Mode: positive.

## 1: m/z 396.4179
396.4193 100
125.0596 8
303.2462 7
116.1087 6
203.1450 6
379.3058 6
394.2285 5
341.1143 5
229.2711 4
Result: Tentative composition C26H54NO+. This scan alone may not settle the call. Elutes at 9.4 min.

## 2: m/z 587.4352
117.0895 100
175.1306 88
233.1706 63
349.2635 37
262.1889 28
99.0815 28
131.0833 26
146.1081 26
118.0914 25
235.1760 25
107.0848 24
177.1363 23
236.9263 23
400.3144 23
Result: By mass alone: 107.0848 C8H11+. Elutes at 9.3 min.

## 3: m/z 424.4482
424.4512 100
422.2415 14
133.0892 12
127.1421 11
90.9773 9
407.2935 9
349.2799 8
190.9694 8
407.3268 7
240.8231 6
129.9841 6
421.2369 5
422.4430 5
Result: Tentative composition C28H58NO+. This scan alone may not settle the call. Elutes at 10.0 min.

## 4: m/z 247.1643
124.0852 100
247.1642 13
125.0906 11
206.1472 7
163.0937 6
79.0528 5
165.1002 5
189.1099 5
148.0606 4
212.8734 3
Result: Tentative composition C11H23N2O4+. This scan alone may not settle the call. Elutes at 9.6 min.

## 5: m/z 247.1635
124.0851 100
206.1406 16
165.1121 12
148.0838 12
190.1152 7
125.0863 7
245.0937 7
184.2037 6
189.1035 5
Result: Tentative composition C11H23N2O4+. This scan alone may not settle the call. Elutes at 9.6 min.

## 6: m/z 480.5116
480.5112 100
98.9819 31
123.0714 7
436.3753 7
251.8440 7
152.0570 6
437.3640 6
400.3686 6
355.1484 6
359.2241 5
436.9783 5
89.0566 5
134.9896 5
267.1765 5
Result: Tentative composition C32H66NO+. This scan alone may not settle the call. Elutes at 9.5 min.

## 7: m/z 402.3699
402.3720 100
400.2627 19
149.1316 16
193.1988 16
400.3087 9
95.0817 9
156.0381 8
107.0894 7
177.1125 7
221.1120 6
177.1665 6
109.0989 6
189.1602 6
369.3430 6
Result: Tentative composition C27H48NO+. This scan alone may not settle the call. Elutes at 9.4 min.

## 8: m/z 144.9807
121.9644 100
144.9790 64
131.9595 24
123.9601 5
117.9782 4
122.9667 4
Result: Likely inorganic or metal-containing ion. Estimated probability 0.80. Elutes at 10.0 min.

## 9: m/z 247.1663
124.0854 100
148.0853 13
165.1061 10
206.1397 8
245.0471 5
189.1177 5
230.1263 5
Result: Tentative composition C12H19N6+. This scan alone may not settle the call. Elutes at 9.6 min.

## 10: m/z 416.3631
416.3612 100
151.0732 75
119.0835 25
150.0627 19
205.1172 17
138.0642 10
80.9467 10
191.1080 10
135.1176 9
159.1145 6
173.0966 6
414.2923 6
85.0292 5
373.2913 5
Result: By mass alone: 135.1176 C10H15+, 85.0292 C4H5O2+. Elutes at 9.4 min.

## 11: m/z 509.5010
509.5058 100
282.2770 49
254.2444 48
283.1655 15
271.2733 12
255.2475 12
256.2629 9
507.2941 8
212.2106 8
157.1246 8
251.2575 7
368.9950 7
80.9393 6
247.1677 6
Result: Tentative composition C32H65N2O2+. This scan alone may not settle the call. Elutes at 9.7 min.

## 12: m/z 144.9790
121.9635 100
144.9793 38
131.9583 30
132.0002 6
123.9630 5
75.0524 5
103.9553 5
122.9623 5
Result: Likely inorganic or metal-containing ion. Estimated probability 0.80. Elutes at 9.8 min.

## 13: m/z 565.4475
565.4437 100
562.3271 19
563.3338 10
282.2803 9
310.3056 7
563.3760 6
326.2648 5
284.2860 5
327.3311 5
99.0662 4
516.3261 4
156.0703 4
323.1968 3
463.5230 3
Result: Tentative composition C32H62NaO6+. Another ion of the same compound would help confirm this. Elutes at 9.8 min.

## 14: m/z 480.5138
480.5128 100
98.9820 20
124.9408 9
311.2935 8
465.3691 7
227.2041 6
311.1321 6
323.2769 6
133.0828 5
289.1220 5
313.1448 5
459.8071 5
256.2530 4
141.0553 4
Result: Tentative composition C32H66NO+. This scan alone may not settle the call. Elutes at 9.5 min.

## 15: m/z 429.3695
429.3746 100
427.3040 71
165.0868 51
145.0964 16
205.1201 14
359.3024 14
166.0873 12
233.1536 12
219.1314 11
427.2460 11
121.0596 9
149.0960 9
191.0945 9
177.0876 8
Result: Tentative composition C29H49O2+. This scan alone may not settle the call. Some main peaks are unassigned, so the spectrum may be mixed. Elutes at 9.4 min.

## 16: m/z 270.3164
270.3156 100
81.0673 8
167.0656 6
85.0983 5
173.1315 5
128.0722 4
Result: Tentative composition C18H40N+. Elutes at 9.4 min.

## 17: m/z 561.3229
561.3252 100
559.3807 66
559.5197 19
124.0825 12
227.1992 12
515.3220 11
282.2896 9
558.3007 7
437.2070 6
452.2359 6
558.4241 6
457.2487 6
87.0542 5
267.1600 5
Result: By mass alone: 87.0542 C3H7N2O+. Elutes at 9.8 min.

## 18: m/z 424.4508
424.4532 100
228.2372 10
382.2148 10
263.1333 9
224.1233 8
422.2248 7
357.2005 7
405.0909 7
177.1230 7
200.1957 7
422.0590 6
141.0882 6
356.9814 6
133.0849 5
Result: Tentative composition C28H58NO+. This scan alone may not settle the call. Elutes at 10.0 min.

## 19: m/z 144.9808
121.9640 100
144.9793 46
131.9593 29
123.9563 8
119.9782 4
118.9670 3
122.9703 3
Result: Likely inorganic or metal-containing ion. Estimated probability 0.80. Elutes at 9.9 min.

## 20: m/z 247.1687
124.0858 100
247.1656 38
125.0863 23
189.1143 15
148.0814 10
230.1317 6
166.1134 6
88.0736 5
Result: Tentative composition C16H23O2+. This scan alone may not settle the call. Some main peaks are unassigned, so the spectrum may be mixed. Elutes at 9.4 min.

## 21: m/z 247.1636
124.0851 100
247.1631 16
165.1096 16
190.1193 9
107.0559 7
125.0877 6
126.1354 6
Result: Tentative composition C11H23N2O4+. This scan alone may not settle the call. Elutes at 9.5 min.

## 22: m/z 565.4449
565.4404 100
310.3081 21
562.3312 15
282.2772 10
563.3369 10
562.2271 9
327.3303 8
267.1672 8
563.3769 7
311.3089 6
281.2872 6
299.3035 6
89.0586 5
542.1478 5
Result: Tentative composition C32H62NaO6+. Another ion of the same compound would help confirm this. Elutes at 9.8 min.

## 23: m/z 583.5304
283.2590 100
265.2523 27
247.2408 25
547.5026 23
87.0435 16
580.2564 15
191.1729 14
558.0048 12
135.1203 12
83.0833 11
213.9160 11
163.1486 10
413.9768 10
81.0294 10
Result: Tentative composition C36H71O5+. Some main peaks are unassigned, so the spectrum may be mixed. Elutes at 9.6 min.

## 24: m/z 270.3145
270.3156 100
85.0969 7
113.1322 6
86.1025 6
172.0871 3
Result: Ion formula C18H40N+; adduct and structure open. Elutes at 9.6 min.

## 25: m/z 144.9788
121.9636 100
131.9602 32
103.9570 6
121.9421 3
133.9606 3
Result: Likely inorganic or metal-containing ion. Estimated probability 0.80. Elutes at 9.8 min.

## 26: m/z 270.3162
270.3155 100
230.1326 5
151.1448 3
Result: Ion formula C18H40N+; adduct and structure open. This scan alone may not settle the call. Elutes at 9.5 min.

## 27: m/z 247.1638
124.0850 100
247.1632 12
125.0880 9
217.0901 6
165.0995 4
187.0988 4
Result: Tentative composition C11H23N2O4+. This scan alone may not settle the call. Elutes at 9.4 min.

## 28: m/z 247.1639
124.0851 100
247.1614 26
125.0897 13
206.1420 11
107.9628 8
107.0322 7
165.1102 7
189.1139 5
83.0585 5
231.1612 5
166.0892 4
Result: Tentative composition C11H23N2O4+. This scan alone may not settle the call. Elutes at 9.5 min.

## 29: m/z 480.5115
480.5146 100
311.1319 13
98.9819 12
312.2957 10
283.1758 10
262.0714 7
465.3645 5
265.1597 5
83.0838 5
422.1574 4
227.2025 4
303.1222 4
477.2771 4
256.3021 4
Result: Tentative composition C32H66NO+. This scan alone may not settle the call. Elutes at 9.6 min.

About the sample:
Organism or sample type: Homo sapiens
Instrument: maXis
Study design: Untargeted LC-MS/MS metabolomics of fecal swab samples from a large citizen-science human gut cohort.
Material: feces
Extract: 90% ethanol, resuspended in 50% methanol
Clinical group: healthy
Study: AmericanGut3K dataset
MassIVE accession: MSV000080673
